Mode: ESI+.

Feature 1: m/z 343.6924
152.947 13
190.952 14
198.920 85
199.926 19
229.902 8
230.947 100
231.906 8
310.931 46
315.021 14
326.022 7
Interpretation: Likely inorganic or metal-containing ion. Estimated probability 0.65. Retention 7.8 min.

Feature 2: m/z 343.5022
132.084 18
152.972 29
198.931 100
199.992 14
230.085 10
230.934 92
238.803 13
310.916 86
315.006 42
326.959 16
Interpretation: Likely inorganic or metal-containing ion. Estimated probability 0.65. Retention 7.9 min.

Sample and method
Source: Fungi
MS platform: amaZon X
Preparation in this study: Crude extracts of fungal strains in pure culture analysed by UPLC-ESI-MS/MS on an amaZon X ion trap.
Sample metadata: material: crude extract of pure fungal culture; setting: root endosphere isolate; method: UPLC-ESI-MS/MS, amaZon X
Dataset: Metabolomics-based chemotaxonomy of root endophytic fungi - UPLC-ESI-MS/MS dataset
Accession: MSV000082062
